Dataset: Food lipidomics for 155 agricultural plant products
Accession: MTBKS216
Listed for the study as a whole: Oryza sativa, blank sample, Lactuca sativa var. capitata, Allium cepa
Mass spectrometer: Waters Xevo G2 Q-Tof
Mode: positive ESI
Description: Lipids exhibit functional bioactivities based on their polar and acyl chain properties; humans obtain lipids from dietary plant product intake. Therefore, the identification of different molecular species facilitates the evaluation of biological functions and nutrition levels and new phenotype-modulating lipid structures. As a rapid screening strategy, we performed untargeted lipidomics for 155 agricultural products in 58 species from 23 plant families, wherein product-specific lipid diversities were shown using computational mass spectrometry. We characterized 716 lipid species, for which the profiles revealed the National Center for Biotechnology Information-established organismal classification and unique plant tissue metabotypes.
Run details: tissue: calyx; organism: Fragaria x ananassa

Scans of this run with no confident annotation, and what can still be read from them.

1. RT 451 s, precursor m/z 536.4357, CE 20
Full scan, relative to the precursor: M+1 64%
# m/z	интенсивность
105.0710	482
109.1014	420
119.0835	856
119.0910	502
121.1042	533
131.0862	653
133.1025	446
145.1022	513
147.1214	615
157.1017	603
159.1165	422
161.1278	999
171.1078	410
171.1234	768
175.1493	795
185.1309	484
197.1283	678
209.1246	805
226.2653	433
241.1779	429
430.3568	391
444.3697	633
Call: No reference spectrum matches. No confident formula. Fragments with one fitting formula: 157.1017 C12H13+.

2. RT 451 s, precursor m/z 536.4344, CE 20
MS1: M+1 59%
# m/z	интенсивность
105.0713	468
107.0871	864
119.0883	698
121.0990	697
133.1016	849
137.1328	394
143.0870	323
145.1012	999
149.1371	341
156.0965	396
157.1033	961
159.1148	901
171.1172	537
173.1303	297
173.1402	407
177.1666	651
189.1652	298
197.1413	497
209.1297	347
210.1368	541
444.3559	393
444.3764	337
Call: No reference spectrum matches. No confident formula. Fragments with one fitting formula: 137.1328 C10H17+, 133.1016 C10H13+, 107.0871 C8H11+.

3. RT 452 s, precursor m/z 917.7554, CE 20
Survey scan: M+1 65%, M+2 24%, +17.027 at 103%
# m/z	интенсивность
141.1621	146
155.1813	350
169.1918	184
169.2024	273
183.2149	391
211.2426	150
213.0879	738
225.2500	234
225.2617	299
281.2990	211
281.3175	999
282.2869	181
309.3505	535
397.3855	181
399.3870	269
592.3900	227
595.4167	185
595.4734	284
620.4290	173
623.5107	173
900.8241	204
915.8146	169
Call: Tentative composition C60H101O6+. Another ion of the same compound would help confirm this. Some main peaks are unassigned, so the spectrum may be mixed.

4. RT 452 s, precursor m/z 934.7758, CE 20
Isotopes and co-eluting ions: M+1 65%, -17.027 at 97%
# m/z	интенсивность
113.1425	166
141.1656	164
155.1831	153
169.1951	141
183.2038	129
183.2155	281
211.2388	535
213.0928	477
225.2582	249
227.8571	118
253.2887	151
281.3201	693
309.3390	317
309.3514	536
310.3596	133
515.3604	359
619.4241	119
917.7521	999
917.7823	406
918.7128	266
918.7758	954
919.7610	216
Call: Tentative composition C60H104NO6+. Estimated probability 0.59.
Peaks:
141.1656 C10H21+
169.1951 C12H25+
213.0928 C14H13O2+
225.2582 C16H33+
253.2887 C18H37+
281.3201 C20H41+
309.3514 C22H45+
917.7521 C60H101O6+ loss of NH3

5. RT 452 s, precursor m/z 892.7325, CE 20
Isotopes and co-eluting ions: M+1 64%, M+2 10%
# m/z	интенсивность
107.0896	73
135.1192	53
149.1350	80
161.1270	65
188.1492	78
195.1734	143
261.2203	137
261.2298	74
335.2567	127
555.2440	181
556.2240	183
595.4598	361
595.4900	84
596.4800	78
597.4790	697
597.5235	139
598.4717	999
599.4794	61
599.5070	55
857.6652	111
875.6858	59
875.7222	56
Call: Ion formula C57H98NO6+; adduct and structure open. Likely class: Glycerolipids. Estimated probability 0.94.
Peaks:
195.1734 C13H23O+
261.2203 C18H29O+
335.2567 C21H35O3+
595.4900 C36H67O6+
597.5235 C40H69O3+
599.5070 C39H67O4+
875.7222 C57H95O6+ loss of NH3

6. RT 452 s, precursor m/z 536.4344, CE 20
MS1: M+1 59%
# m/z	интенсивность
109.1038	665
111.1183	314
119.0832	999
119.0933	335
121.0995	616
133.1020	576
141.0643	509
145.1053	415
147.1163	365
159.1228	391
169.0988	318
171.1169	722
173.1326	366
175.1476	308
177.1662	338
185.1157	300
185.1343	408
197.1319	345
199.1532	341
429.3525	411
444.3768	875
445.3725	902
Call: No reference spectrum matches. No confident formula. Precursor loses C3H9NO2 to 445.3725. Fragments with one fitting formula: 111.1183 C8H15+.

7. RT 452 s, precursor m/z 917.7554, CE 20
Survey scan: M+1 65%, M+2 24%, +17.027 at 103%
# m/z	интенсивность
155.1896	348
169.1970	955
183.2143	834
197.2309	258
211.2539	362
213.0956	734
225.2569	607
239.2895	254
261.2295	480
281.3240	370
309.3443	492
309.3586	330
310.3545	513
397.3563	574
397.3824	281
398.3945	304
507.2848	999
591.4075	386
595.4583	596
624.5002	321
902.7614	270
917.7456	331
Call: Tentative composition C60H101O6+. Another ion of the same compound would help confirm this. Some main peaks are unassigned, so the spectrum may be mixed.

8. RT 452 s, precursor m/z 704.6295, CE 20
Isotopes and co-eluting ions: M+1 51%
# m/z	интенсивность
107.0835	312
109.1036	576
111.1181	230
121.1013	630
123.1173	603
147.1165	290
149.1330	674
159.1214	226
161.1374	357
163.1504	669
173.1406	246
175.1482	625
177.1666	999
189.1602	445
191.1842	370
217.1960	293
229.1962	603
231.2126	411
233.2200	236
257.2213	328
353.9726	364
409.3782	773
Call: Tentative composition C48H82NO2+. Some main peaks are unassigned, so the spectrum may be mixed.

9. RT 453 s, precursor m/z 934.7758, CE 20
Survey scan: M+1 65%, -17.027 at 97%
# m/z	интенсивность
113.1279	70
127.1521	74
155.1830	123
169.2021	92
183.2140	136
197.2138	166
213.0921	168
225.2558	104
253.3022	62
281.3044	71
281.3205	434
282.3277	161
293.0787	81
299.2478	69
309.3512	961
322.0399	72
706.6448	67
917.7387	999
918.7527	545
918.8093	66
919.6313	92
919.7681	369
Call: Tentative composition C60H104NO6+. Estimated probability 0.75.
Peaks:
213.0921 C14H13O2+
225.2558 C16H33+
281.3205 C20H41+
293.0787 C18H13O4+
309.3512 C22H45+
706.6448 C48H84NO2+
918.7527 C59H100NO6+ loss of CH4

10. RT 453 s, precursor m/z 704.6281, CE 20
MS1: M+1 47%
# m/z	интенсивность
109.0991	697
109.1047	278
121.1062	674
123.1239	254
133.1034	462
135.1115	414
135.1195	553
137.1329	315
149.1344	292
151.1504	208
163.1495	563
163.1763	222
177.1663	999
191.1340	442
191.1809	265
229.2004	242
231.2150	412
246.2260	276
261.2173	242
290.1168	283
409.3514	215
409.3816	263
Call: Tentative composition C48H82NO2+. This scan alone may not settle the call. Some main peaks are unassigned, so the spectrum may be mixed.

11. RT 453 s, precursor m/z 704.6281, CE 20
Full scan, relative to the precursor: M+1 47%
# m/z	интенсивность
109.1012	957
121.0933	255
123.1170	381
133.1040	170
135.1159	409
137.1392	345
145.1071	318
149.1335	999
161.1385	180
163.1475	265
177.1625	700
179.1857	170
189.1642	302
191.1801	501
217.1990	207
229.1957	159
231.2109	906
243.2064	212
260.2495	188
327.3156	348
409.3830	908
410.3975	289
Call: Tentative composition C48H82NO2+. Estimated probability 0.83.
Peaks:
109.1012 C8H13+
123.1170 C9H15+
135.1159 C10H15+
149.1335 C11H17+
163.1475 C12H19+
177.1625 C13H21+
189.1642 C14H21+
191.1801 C14H23+
229.1957 C17H25+
231.2109 C17H27+
409.3830 C30H49+
410.3975 C26H52NO2+

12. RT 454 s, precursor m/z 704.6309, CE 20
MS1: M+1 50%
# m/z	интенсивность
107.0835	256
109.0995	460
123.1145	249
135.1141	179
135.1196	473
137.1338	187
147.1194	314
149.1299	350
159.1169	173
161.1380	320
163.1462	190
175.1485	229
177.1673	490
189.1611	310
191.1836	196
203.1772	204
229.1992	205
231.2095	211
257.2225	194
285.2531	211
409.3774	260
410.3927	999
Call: Ion C48H82NO2+, likely [M+NH4]+ of C48H78O2; structure open. Some main peaks are unassigned, so the spectrum may be mixed.

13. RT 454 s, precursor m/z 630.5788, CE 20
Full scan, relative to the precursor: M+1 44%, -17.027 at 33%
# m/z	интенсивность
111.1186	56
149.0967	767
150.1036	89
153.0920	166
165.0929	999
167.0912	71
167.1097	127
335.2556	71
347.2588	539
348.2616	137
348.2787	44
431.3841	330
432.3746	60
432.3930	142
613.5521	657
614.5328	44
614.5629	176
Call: Ion C41H76NO3+, likely [M+NH4]+ of C41H72O3; structure open. Estimated probability 0.97.
Peaks:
111.1186 C8H15+
149.0967 C10H13O+
153.0920 C9H13O2+
335.2556 C21H35O3+
347.2588 C22H35O3+
431.3841 C29H51O2+
613.5521 C41H73O3+ loss of NH3
Chance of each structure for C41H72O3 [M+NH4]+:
CCCCCCCCCCCC(=O)Oc1c(C)c(C)c2c(c1C)CCC(C)(CCCC(C)CCCC(C)CCCC(C)C)O2, p=0.26
CCCCCCCCCCCCCCCCC1(C)CCc2c(C)c(OC(=O)CCCCCCCCCCC)c(C)c(C)c2O1, p=0.09
other, p=0.65

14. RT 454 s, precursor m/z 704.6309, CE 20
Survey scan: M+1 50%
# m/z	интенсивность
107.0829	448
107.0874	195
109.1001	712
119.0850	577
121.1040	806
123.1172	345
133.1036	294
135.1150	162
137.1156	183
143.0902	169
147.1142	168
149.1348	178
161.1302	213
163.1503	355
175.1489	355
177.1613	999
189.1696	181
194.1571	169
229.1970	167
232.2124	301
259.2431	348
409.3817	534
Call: Tentative composition C48H82NO2+. Some main peaks are unassigned, so the spectrum may be mixed.

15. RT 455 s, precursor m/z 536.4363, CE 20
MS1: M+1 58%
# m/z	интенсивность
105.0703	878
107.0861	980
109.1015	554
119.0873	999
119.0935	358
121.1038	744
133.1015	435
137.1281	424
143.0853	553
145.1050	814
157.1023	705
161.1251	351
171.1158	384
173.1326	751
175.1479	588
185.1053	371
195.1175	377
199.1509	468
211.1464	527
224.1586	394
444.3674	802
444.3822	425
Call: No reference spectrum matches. No confident formula. Fragments with one fitting formula: 107.0861 C8H11+, 105.0703 C8H9+.
